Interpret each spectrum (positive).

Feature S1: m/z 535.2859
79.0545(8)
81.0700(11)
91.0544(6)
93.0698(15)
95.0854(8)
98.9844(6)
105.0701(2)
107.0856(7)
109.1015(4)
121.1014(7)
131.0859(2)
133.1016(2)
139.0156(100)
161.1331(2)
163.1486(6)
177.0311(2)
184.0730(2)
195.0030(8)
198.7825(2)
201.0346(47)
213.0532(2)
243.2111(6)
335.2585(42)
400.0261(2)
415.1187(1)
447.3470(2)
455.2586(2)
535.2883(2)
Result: Small ions: 163.1486 C12H19+, 121.1014 C9H13+, 107.0856 C8H11+, 95.0854 C7H11+, 93.0698 C7H9+, 91.0544 C7H7+, 81.0700 C6H9+, 79.0545 C6H7+. Tentative formulas, best first: C26H48O7PS+, score 0.11. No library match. It comes off at 334 s.

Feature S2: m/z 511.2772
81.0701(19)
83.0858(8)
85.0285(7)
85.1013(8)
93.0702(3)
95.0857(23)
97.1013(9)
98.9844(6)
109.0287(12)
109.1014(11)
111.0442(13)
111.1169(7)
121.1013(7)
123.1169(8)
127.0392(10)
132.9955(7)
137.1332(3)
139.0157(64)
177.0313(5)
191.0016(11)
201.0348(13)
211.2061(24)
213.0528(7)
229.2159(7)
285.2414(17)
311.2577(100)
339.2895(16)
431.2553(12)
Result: Small ions: 127.0392 C6H7O3+, 123.1169 C9H15+, 121.1013 C9H13+, 111.1169 C8H15+, 111.0442 C6H7O2+, 109.1014 C8H13+, 109.0287 C6H5O2+, 97.1013 C7H13+, 95.0857 C7H11+, 85.1013 C6H13+, 85.0285 C4H5O2+, 83.0858 C6H11+, 81.0701 C6H9+. Formula: undetermined. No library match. It comes off at 337 s.

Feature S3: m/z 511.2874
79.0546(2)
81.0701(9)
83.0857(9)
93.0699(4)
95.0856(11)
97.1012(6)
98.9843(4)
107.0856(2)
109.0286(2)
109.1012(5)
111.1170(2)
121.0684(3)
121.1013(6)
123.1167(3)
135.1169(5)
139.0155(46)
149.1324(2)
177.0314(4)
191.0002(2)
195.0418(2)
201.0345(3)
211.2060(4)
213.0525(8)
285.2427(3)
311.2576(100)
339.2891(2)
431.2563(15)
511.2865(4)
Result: Small ions: 121.1013 C9H13+, 97.1012 C7H13+, 95.0856 C7H11+, 83.0857 C6H11+, 81.0701 C6H9+. Formula: undetermined. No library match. It comes off at 339 s.

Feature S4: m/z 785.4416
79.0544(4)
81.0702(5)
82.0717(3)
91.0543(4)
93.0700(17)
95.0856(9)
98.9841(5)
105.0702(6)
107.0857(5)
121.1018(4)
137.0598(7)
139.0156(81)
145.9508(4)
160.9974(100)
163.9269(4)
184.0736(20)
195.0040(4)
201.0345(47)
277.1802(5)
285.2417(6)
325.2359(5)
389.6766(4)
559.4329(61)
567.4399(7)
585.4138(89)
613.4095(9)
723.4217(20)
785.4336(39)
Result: Small ions: 137.0598 C8H9O2+, 105.0702 C8H9+, 95.0856 C7H11+, 93.0700 C7H9+, 81.0702 C6H9+. Formula: undetermined. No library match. It comes off at 339 s.

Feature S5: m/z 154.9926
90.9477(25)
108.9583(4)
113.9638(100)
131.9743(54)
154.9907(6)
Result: Reads as inorganic or metal-containing ion. It comes off at 340 s.

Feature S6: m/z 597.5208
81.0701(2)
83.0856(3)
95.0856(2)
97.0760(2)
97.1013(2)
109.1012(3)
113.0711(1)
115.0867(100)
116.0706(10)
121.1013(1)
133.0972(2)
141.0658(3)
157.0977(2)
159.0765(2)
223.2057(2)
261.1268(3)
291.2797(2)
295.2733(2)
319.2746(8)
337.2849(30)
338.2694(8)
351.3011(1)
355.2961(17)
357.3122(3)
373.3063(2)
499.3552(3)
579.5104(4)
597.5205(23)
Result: Likely formula C35H68N2O5 ([M+H]+, ion C35H69N2O5+). Class: Carboxylic acids and derivatives. It comes off at 342 s.
Assigned peaks: 115.0867: C5H11N2O+; 116.0706: C5H10NO2+; 319.2746: C20H35N2O+; 337.2849: C20H37N2O2+; 338.2694: C20H36NO3+; 355.2961: C20H39N2O3+; 597.5205: precursor
Candidates for C35H68N2O5 [M+H]+, with the chance of each: 0.07 CCCCCCCCCCCCC(CC(=O)NC(CCCN)C(=O)O)OC(=O)CCCCCCCCCCCC(C)C (in silico); 0.05 CC(C)CCCCCCCCCCCC(=O)OC(CCCCCCCCCC(C)C)CC(=O)NC(CCCN)C(=O)O (in silico); 0.88 none of these

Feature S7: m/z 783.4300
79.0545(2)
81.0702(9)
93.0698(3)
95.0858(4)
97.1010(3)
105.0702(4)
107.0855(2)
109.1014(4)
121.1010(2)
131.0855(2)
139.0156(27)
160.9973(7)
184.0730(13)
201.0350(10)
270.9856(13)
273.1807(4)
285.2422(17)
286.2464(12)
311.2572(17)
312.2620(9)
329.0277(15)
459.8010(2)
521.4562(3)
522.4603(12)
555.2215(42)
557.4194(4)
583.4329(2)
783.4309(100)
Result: Small ions: 121.1010 C9H13+, 109.1014 C8H13+, 105.0702 C8H9+, 97.1010 C7H13+, 95.0858 C7H11+, 93.0698 C7H9+, 81.0702 C6H9+, 79.0545 C6H7+. Formula: undetermined. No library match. It comes off at 343 s.

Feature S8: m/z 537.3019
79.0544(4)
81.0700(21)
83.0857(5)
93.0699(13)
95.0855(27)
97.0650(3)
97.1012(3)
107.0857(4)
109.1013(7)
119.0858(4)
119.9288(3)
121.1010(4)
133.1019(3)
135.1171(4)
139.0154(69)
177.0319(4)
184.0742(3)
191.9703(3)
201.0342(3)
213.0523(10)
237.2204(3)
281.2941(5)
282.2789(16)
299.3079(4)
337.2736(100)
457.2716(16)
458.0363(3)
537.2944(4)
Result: Small ions: 109.1013 C8H13+, 95.0855 C7H11+, 93.0699 C7H9+, 81.0700 C6H9+. Formula: undetermined. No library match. It comes off at 345 s.

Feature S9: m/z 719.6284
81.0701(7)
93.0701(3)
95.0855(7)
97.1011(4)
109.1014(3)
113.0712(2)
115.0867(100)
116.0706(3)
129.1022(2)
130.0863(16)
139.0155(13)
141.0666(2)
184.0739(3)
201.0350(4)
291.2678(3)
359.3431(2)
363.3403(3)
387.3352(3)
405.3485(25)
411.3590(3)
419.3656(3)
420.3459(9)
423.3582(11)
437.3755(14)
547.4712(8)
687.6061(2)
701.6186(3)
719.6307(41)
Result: [M+H]+ of C44H82N2O5; a weak lead is CCCCCCCC=CCC=CCCCCCCCCCCCCCC(=O)OC(CCCCCC)CCCCCC(=O)NC(CCCN)C(=O)O or something close to it. It comes off at 349 s.
Assigned peaks: 81.0701: C6H9+; 95.0855: C7H11+; 115.0867: C5H11N2O+; 130.0863: C6H12NO2+; 405.3485: C25H45N2O2+; 423.3582: C25H47N2O3+; 547.4712: C35H63O4+ loss of C9H20N2O; 719.6307: precursor

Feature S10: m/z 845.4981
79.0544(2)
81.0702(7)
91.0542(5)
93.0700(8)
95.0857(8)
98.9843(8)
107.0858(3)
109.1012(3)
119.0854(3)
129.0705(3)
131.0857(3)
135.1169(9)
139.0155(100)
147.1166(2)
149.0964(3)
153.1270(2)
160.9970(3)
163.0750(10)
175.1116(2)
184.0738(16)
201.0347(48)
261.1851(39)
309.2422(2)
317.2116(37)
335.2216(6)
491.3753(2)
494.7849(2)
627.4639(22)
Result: Small ions: 135.1169 C10H15+, 95.0857 C7H11+, 93.0700 C7H9+, 91.0542 C7H7+, 81.0702 C6H9+. Formula: undetermined. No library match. It comes off at 352 s.

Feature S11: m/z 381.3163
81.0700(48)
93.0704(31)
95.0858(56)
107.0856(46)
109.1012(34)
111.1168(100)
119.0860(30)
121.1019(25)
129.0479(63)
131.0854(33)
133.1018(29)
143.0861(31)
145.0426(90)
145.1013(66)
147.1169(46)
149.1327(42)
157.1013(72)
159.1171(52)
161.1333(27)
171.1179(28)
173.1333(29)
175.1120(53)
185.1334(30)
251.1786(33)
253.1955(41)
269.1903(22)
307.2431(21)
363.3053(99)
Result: Ion formula probably C27H41O+. It comes off at 355 s.
Assigned peaks: 81.0700: C6H9+; 93.0704: C7H9+; 95.0858: C7H11+; 107.0856: C8H11+; 109.1012: C8H13+; 111.1168: C8H15+; 119.0860: C9H11+; 121.1019: C9H13+; 131.0854: C10H11+; 133.1018: C10H13+; 143.0861: C11H11+; 145.1013: C11H13+; 147.1169: C11H15+; 149.1327: C11H17+; 157.1013: C12H13+; 159.1171: C12H15+; 161.1333: C12H17+; 171.1179: C13H15+; 173.1333: C13H17+; 175.1120: C12H15O+; 185.1334: C14H17+ loss of C13H24O; 253.1955: C19H25+ loss of C8H16O; 269.1903: C19H25O+ loss of C8H16; 307.2431: C23H31+ loss of C4H10O; 363.3053: C27H39+ loss of H2O

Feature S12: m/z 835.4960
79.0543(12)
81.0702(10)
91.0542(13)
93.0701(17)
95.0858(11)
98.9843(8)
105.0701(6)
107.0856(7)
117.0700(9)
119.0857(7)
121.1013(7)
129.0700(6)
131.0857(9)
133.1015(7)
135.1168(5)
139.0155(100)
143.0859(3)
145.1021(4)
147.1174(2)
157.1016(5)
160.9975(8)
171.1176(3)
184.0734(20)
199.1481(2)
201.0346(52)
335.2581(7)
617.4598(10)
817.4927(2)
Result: Small ions: 133.1015 C10H13+, 131.0857 C10H11+, 129.0700 C10H9+, 121.1013 C9H13+, 119.0857 C9H11+, 117.0700 C9H9+, 107.0856 C8H11+, 105.0701 C8H9+, 95.0858 C7H11+, 93.0701 C7H9+, 91.0542 C7H7+, 81.0702 C6H9+, 79.0543 C6H7+. Formula: undetermined. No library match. It comes off at 355 s.

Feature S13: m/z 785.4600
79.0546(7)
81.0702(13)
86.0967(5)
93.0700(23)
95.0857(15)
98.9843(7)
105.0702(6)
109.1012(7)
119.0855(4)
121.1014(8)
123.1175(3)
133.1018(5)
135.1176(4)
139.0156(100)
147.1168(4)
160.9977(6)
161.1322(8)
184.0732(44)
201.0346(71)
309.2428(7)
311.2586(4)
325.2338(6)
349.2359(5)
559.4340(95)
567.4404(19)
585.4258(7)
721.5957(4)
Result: Small ions: 161.1322 C12H17+, 121.1014 C9H13+, 109.1012 C8H13+, 105.0702 C8H9+, 95.0857 C7H11+, 93.0700 C7H9+, 81.0702 C6H9+, 79.0546 C6H7+. Formula: undetermined. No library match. It comes off at 355 s.

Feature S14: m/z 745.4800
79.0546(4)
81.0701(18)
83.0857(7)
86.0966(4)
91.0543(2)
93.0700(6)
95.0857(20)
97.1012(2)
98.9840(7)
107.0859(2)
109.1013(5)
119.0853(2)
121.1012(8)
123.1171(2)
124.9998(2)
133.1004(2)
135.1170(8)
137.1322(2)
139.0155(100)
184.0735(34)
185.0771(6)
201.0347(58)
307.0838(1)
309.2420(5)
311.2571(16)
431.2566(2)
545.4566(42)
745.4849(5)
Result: Small ions: 135.1170 C10H15+, 121.1012 C9H13+, 109.1013 C8H13+, 95.0857 C7H11+, 93.0700 C7H9+, 83.0857 C6H11+, 81.0701 C6H9+. Formula: undetermined. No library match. It comes off at 359 s.

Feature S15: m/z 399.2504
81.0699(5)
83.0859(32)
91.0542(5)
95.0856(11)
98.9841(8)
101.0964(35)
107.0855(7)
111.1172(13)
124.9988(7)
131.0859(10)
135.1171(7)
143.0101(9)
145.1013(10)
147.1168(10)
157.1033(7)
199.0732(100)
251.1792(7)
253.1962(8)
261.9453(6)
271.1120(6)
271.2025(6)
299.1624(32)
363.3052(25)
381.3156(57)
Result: [M+H]+ of C18H39O7P, probably Tri(butoxyethyl)phosphate, CCCCOCCOP(=O)(OCCOCCCC)OCCOCCCC. Class: Organic phosphoric acids and derivatives. It comes off at 359 s.
Assigned peaks: 81.0699: C6H9+; 83.0859: C6H11+; 91.0542: C7H7+; 95.0856: C7H11+; 98.9841: H4O4P+; 101.0964: C6H13O+; 107.0855: C8H11+; 111.1172: C8H15+; 131.0859: C10H11+; 135.1171: C10H15+; 143.0101: C2H8O5P+; 145.1013: C11H13+; 147.1168: C11H15+; 199.0732: C6H16O5P+; 299.1624: C12H28O6P+ loss of C6H12O
Candidates for C18H39O7P [M+H]+, with the chance of each: 0.87 Tri(butoxyethyl)phosphate, CCCCOCCOP(=O)(OCCOCCCC)OCCOCCCC; 0.13 none of these

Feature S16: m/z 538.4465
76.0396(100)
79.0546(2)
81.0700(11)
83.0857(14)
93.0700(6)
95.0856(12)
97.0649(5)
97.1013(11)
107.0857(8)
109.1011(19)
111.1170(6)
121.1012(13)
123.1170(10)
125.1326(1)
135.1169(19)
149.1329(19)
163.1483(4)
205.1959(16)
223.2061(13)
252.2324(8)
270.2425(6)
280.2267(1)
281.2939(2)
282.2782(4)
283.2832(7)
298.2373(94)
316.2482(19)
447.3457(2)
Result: [M+H]+ of C32H59NO5; a weak lead is CCCCCC=CCCCCCCCC(=O)OC(CCCCCCC)CCCCCCC(=O)NCC(=O)O or something close to it. Class: Carboxylic acids and derivatives. It comes off at 359 s.
Assigned peaks: 76.0396: C2H6NO2+; 81.0700: C6H9+; 83.0857: C6H11+; 93.0700: C7H9+; 95.0856: C7H11+; 97.0649: C6H9O+; 97.1013: C7H13+; 107.0857: C8H11+; 109.1011: C8H13+; 111.1170: C8H15+; 121.1012: C9H13+; 123.1170: C9H15+; 135.1169: C10H15+; 149.1329: C11H17+; 205.1959: C15H25+; 223.2061: C15H27O+; 252.2324: C16H30NO+; 270.2425: C16H32NO2+; 298.2373: C17H32NO3+; 316.2482: C17H34NO4+

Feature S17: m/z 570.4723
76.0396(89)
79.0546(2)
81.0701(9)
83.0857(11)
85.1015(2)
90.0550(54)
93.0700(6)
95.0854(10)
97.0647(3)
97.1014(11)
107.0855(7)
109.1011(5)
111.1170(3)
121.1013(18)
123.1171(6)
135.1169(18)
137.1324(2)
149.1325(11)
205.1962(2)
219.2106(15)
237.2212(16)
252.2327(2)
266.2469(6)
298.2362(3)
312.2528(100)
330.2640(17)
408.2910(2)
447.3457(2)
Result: Likely formula C33H63NO6 ([M+H]+, ion C33H64NO6+). Class: Carboxylic acids and derivatives. It comes off at 359 s.
Assigned peaks: 76.0396: C2H6NO2+; 81.0701: C6H9+; 83.0857: C6H11+; 90.0550: C3H8NO2+; 93.0700: C7H9+; 95.0854: C7H11+; 97.1014: C7H13+; 107.0855: C8H11+; 109.1011: C8H13+; 121.1013: C9H13+; 123.1171: C9H15+; 135.1169: C10H15+; 149.1325: C11H17+; 219.2106: C16H27+; 237.2212: C16H29O+; 312.2528: C18H34NO3+; 330.2640: C18H36NO4+
Candidates for C33H63NO6 [M+H]+, with the chance of each: 0.14 COC(=O)CNC(=O)CC(CCCCCCCCCC(C)C)OC(=O)CC(O)CCCCCCCCCC(C)C (in silico); 0.03 CC(C)CCCCCCCCCCC(CC(=O)NCC(=O)O)OC(=O)CC(O)CCCCCCCCCC(C)C (in silico); 0.83 none of these

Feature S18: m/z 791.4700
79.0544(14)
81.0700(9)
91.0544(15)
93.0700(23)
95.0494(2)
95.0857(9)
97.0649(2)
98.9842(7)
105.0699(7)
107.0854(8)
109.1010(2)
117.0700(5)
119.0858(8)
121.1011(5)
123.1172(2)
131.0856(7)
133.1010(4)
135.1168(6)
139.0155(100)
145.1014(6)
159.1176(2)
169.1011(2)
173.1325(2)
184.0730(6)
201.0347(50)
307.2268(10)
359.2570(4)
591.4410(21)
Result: Small ions: 145.1014 C11H13+, 135.1168 C10H15+, 131.0856 C10H11+, 119.0858 C9H11+, 117.0700 C9H9+, 107.0854 C8H11+, 105.0699 C8H9+, 95.0857 C7H11+, 93.0700 C7H9+, 91.0544 C7H7+, 81.0700 C6H9+, 79.0544 C6H7+. Possible markers: 91.0544 (benzyl or tropylium). Formula: undetermined. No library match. It comes off at 360 s.

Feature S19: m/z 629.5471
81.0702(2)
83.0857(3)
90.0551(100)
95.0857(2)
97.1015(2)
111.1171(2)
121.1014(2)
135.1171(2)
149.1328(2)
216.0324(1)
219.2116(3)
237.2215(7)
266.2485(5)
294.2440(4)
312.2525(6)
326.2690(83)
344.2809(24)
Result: Tentative formulas, best first: C36H73N2O6+, score 0.71. Assuming C36H73N2O6+: fragment formulas: 326.2690 C19H36NO3+, 312.2525 C18H34NO3+, 266.2485 C17H32NO+, 237.2215 C16H29O+, 90.0551 C3H8NO2+. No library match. It comes off at 417 s.

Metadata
Mass spectrometer: Q-Exactive
Run type: blank
Study: Pseudonitzschia Metabolomes
